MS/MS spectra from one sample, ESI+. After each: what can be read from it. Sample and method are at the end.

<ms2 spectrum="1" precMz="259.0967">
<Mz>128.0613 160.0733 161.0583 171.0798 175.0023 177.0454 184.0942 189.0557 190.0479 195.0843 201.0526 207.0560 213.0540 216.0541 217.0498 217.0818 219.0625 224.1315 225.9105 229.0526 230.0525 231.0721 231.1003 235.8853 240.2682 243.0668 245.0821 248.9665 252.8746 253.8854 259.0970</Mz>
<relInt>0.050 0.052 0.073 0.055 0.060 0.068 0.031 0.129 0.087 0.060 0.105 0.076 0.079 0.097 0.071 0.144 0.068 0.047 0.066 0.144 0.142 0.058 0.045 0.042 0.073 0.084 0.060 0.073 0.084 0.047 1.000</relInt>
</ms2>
Best ion formula, uncertain: C15H15O4+. tR 9.8 min.

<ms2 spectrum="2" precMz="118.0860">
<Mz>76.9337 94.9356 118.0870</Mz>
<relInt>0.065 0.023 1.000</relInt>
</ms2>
Composition C5H12NO2+; not identified further. This scan alone may not settle the call. tR 9.8 min.

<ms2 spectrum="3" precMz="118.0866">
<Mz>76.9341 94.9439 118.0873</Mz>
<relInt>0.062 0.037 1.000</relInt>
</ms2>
Best ion formula, uncertain: C5H12NO2+. tR 9.8 min.

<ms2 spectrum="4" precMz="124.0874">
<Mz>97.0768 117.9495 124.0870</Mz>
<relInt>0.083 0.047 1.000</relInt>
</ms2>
C6H10N3+; most likely C6H9N3 as [M+H]+. No structure assigned. This scan alone may not settle the call. Confidence 0.84. tR 9.9 min.
Peak formulas, by exact mass: 97.0768 C5H9N2+ loss of HCN | 124.0870 C6H10N3+ (precursor)
Possible structures for C6H9N3 [M+H]+ (probability): 3,3'-Iminobispropanenitrile, N#CCCNCCC#N: 0.06 | 2,7-dimethyl-1,2,4-triazepine, CC1=NN(C)C=NC=C1: 0.04 | 2,5-dimethylpyrimidin-4-amine, Cc1ncc(C)c(N)n1: 0.03 | CC1=NC(=N)C(C)C=N1 (in silico): 0.03 | something else: 0.84

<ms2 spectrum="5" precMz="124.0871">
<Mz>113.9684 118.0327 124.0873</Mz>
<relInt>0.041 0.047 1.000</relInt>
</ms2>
Composition C6H10N3+; not identified further. This scan alone may not settle the call. tR 9.9 min.

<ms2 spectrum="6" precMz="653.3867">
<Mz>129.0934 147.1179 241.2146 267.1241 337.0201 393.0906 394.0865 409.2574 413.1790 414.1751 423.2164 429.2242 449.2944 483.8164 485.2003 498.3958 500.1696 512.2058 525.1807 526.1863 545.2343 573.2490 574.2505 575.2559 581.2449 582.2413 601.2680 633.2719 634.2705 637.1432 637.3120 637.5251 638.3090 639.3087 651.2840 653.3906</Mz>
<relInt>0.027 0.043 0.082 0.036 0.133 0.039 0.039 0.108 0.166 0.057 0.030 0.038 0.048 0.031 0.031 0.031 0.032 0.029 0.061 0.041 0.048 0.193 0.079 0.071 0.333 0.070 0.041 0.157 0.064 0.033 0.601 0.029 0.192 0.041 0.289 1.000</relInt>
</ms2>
Best ion formula, uncertain: C33H58NaO11+. This scan alone may not settle the call. Much of the strong signal is not assigned to this ion. tR 10.0 min.

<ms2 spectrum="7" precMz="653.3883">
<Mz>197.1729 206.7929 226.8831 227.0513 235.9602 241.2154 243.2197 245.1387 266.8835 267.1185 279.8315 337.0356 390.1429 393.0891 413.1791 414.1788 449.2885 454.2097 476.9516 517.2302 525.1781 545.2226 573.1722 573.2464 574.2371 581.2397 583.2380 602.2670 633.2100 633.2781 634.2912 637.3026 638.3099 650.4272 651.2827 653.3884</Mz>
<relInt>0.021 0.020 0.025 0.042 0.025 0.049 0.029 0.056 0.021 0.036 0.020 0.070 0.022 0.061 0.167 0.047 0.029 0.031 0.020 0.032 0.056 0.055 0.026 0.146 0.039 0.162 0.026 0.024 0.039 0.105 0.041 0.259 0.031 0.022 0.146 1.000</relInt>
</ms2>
Best ion formula, uncertain: C33H58NaO11+. This scan alone may not settle the call. tR 10.0 min.

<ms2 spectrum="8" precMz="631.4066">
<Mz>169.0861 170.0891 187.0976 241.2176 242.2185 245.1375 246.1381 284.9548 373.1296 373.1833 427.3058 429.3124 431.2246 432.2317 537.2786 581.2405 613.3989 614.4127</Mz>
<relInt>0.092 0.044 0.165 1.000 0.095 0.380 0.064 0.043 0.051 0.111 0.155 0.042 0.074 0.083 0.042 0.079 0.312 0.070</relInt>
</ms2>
C33H59O11+; most likely C33H58O11 as [M+H]+. No structure assigned. This ion alone may not settle the call. Confidence 0.72. tR 10.0 min.
Peak formulas, by exact mass: 169.0861 C9H13O3+ | 187.0976 C9H15O4+ | 241.2176 C15H29O2+ | 245.1375 C12H21O5+ | 427.3058 C24H43O6+

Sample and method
Source: Citrus sinensis
Instrument: maXis 4G
Preparation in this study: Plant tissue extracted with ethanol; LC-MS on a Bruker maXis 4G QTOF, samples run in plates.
Genotype: rootstock: Swingle
Material: Budwood
Hlb disease rating: 4
Health: Sick
Strain: Valencia
Study: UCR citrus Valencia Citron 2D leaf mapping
